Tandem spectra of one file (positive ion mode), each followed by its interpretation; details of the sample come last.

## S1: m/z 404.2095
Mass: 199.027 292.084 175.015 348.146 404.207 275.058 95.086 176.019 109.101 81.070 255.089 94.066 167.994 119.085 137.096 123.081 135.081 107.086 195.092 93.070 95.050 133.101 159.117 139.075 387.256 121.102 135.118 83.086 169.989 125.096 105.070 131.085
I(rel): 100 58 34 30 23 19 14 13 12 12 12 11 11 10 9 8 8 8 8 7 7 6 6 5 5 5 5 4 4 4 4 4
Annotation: Mass differences fit C4H8 to 348.146. Low-mass fragments fit 159.117 C12H15+, 137.096 C9H13O+, 135.081 C9H11O+, 123.081 C8H11O+, 119.085 C9H11+, 109.101 C8H13+, 107.086 C8H11+, 95.050 C6H7O+, 94.066 C6H8N+, 93.070 C7H9+. Elutes at 10.4 min.

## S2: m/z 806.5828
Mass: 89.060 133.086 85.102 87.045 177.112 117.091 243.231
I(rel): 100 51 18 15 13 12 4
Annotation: Likely formula C39H80O15 ([M+NH4]+, ion C39H84NO15+). Likely class: Organooxygen compounds. Estimated probability 0.72. Elutes at 10.5 min.
Peak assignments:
85.102 C6H13+
87.045 C4H7O2+
89.060 C4H9O2+
117.091 C6H13O2+
133.086 C6H13O3+
177.112 C8H17O4+
243.231 C15H31O2+
Chance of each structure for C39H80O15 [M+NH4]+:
CCCCCCCCCCCOCCOCCOCCOCCOCCOCCOCCOCCOCCOCCOCCOCCOCCOCCO: 0.30
none of these: 0.70

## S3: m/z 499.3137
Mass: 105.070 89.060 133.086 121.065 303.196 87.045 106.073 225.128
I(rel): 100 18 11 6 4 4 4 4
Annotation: Low-mass fragments fit 133.086 C6H13O3+, 121.065 C8H9O+, 105.070 C8H9+, 89.060 C4H9O2+. Candidate ion formulas, none certain: C22H48N2O8P+ (score 0.35, explains 93%). Elutes at 10.3 min.

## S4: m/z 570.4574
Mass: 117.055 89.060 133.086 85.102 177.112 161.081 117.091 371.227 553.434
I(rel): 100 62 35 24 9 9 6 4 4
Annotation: [M+NH4]+ of C29H60O9; a weak lead is CCCCCCCCCCCCCOCCOCCOCCOCCOCCOCCOCCOCCO or something close to it. Likely class: Organooxygen compounds. Estimated probability 0.63. Elutes at 10.9 min.
Peak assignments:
85.102 C6H13+
89.060 C4H9O2+
117.055 C5H9O3+
117.091 C6H13O2+
133.086 C6H13O3+
161.081 C7H13O4+
177.112 C8H17O4+
Chance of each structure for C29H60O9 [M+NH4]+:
CCCCCCCCCCCCCOCCOCCOCCOCCOCCOCCOCCOCCO: 0.63
CCCCCCCCCCCCOCCOCCOCCOCCOCCOCCOCCOCCOC: 0.11
CC(C)CCCCCCCCCCOCCOCCOCCOCCOCCOCCOCCOCCO: 0.04
none of these: 0.22

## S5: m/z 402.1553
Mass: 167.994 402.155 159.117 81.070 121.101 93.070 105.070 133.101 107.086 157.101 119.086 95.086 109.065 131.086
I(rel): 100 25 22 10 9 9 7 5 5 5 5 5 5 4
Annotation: Low-mass fragments fit 159.117 C12H15+, 157.101 C12H13+, 133.101 C10H13+, 121.101 C9H13+, 107.086 C8H11+, 105.070 C8H9+, 93.070 C7H9+. Elutes at 10.7 min.

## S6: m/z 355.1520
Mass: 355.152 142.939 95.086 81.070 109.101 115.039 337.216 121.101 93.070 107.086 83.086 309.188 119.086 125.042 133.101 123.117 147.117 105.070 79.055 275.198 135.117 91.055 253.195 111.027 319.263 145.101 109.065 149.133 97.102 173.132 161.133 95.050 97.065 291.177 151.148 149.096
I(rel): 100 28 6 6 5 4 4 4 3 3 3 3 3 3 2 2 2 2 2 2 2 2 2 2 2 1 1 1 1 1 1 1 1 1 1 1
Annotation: Low-mass fragments fit 147.117 C11H15+, 145.101 C11H13+, 135.117 C10H15+, 133.101 C10H13+, 123.117 C9H15+, 121.101 C9H13+, 119.086 C9H11+, 115.039 C5H7O3+, 109.101 C8H13+, 109.065 C7H9O+, 107.086 C8H11+, 105.070 C8H9+, 95.086 C7H11+, 93.070 C7H9+, 91.055 C7H7+. Elutes at 10.4 min.

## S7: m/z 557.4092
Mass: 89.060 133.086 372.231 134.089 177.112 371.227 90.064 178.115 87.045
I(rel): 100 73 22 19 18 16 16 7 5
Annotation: Ion formula probably C27H58NO10+. The selected precursor is its M+1 isotope peak. Estimated probability 0.68. Elutes at 10.6 min.

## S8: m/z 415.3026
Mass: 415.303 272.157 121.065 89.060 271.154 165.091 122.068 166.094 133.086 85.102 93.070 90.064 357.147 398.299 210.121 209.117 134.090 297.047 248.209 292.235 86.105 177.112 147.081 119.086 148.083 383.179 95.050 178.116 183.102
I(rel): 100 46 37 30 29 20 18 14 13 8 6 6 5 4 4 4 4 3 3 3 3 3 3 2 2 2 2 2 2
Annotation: The ion is C21H44NaO6+. Another ion of the same compound would help confirm this. Elutes at 10.6 min.

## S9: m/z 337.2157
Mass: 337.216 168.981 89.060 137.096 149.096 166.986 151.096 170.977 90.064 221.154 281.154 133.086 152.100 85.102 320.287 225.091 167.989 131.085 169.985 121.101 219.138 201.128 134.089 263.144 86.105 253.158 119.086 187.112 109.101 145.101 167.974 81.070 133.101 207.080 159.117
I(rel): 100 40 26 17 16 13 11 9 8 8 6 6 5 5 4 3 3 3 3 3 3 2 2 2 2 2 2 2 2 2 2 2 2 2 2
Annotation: Mass differences fit C4H8 to 281.154. Low-mass fragments fit 151.096 C6H15O4+, 149.096 C10H13O+, 137.096 C9H13O+, 133.086 C6H13O3+, 131.085 C10H11+, 121.101 C9H13+, 89.060 C4H9O2+. Elutes at 10.9 min.

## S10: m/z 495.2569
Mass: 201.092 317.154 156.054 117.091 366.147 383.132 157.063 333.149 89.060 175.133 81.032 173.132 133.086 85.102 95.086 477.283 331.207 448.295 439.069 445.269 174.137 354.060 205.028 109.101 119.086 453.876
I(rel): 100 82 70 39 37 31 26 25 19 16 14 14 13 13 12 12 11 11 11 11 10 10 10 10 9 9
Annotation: Low-mass fragments fit 173.132 C13H17+, 133.086 C6H13O3+, 119.086 C9H11+, 117.091 C6H13O2+, 109.101 C8H13+. Elutes at 10.7 min.

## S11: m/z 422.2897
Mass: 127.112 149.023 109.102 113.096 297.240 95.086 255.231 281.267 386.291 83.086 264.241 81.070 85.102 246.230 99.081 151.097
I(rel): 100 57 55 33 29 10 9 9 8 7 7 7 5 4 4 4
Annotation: Ion formula probably C24H40NO5+. Estimated probability 0.86. Elutes at 11.0 min.
Peak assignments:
81.070 C6H9+
83.086 C6H11+
85.102 C6H13+
95.086 C7H11+
99.081 C6H11O+
109.102 C8H13+
113.096 C7H13O+
127.112 C8H15O+
149.023 C8H5O3+
151.097 C6H15O4+
255.231 C16H31O2+

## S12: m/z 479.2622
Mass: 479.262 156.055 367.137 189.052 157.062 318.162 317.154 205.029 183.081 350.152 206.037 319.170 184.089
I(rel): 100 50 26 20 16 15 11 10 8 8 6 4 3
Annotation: Ion formula probably C25H44NaO3S2+. Estimated probability 0.65. Elutes at 10.8 min.
Peak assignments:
157.062 C9H10NaO+
189.052 C9H10NaO3+
317.154 C17H26NaO2S+
318.162 C17H27NaO2S+•
319.170 C17H28NaO2S+
367.137 C17H28NaO3S2+
479.262 C25H44NaO3S2+ precursor

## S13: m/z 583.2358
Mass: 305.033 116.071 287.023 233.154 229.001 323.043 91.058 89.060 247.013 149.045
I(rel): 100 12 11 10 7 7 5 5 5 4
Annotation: Low-mass fragments fit 116.071 C5H10NO2+, 89.060 C4H9O2+. Elutes at 11.0 min.

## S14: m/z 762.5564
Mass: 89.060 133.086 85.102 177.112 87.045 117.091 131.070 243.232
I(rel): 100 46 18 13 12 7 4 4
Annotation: Ion formula probably C37H80NO14+. Likely class: Organooxygen compounds. Estimated probability 0.60. Elutes at 10.5 min.
Peak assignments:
85.102 C6H13+
87.045 C4H7O2+
89.060 C4H9O2+
117.091 C6H13O2+
131.070 C6H11O3+
133.086 C6H13O3+
177.112 C8H17O4+
243.232 C15H31O2+
Chance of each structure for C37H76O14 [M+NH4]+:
CCCCCCCCCCOCC(C)OCCOCCOCCOCCOCCOCCOCCOCCOCCOCCOCCOCCO (in silico): 0.12
CCCCCCCCCCCOCCOCCOCCOCCOCCOCCOCCOCCOCCOCCOCCOCCOCCO: 0.03
none of these: 0.85

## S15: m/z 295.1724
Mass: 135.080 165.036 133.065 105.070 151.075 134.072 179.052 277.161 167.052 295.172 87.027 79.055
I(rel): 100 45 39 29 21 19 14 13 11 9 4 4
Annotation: Ion formula probably C17H27O2S+. Estimated probability 0.79. Elutes at 10.8 min.
Peak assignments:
79.055 C6H7+
87.027 C4H7S+
105.070 C8H9+
133.065 C9H9O+
134.072 C9H10O+•
135.080 C9H11O+
151.075 C9H11O2+
165.036 C9H9OS+
167.052 C9H11OS+
179.052 C10H11OS+
277.161 C17H25OS+
295.172 C17H27O2S+ precursor

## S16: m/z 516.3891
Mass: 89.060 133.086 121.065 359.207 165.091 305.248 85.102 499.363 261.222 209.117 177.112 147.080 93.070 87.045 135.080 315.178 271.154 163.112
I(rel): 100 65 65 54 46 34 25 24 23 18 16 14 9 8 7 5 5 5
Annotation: [M+NH4]+ of C28H50O7; a weak lead is CCCCCCCCCCc1ccc(OCCOCCOCCOCCOCCOCCO)cc1 or something close to it. Likely class: Benzene and substituted derivatives. Estimated probability 0.52. Elutes at 10.8 min.
Peak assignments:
85.102 C6H13+
87.045 C4H7O2+
93.070 C7H9+
121.065 C8H9O+
135.080 C9H11O+
147.080 C10H11O+
163.112 C11H15O+
165.091 C10H13O2+
209.117 C12H17O3+
261.222 C18H29O+
271.154 C14H23O5+
359.207 C18H31O7+
499.363 C28H51O7+
Chance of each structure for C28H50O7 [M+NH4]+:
CCCCCCCCCCc1ccc(OCCOCCOCCOCCOCCOCCO)cc1: 0.30
CCCCCCCC(C)(C)c1ccc(OCCOCCOCCOCCOCCOCCO)cc1 (in silico): 0.03
none of these: 0.67

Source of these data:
Source given for the study: environmental samples
Instrument: Q Exactive
Preparation in this study: Seawater (400 mL) solid phase extraction on PPL cartridges, eluted with 100% methanol; reverse phase C18 LC-MS/MS on Q Exactive.
Run details: depth (m): 10; extract: solid phase extraction (PPL), methanol elution; material: seawater dissolved organic matter; method: C18 reverse phase, Q Exactive; setting: reef
Data set: DOM samples from Aruba 2019
